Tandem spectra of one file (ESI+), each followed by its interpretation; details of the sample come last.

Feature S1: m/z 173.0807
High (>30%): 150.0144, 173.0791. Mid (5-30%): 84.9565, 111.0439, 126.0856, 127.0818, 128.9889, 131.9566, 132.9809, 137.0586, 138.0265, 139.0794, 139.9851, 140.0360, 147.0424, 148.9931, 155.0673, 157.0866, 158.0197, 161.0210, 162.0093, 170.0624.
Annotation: Ion formula probably C8H13O4+. It comes off at 61 s.

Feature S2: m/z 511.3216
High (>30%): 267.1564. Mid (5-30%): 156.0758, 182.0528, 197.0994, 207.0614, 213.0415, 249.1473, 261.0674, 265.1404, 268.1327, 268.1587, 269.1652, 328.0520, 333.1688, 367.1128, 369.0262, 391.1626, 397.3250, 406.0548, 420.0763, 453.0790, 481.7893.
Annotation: Ion formula probably C26H48NaO8+. This scan alone may not settle the call. It comes off at 149 s.
Annotated peaks: 249.1473 C15H21O3+; 265.1404 C13H22NaO4+; 267.1564 C13H24NaO4+

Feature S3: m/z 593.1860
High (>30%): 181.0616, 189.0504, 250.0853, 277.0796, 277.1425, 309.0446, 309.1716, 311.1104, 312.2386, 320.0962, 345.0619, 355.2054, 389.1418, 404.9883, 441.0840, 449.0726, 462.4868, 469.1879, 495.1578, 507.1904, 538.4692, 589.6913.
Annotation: Ion formula probably C26H34NaO14+. This ion alone may not settle the call. It comes off at 151 s.

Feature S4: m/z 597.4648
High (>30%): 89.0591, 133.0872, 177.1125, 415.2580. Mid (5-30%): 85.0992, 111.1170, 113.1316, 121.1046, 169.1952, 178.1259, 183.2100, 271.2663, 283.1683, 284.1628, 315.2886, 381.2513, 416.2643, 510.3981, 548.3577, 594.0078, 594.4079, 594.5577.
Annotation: Fragments with one fitting formula: 169.1952 C12H25+, 113.1316 C8H17+, 111.1170 C8H15+, 89.0591 C4H9O2+. Commonly read as 89.0591 (polyethylene glycol unit), though other structures fit. It comes off at 399 s.

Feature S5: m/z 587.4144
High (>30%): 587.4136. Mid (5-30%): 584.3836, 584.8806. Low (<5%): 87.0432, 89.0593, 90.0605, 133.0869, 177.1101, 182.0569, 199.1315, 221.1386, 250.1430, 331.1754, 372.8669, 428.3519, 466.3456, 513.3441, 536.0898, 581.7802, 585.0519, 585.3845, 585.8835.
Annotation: Ion formula probably C30H60NaO9+. It comes off at 445 s.

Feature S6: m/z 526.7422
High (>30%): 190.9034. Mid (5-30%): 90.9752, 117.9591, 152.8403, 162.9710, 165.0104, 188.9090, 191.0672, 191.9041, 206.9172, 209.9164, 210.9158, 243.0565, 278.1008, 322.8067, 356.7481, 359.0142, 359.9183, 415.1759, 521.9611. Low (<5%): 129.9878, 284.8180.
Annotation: Reads as inorganic or metal-containing ion. It comes off at 549 s.
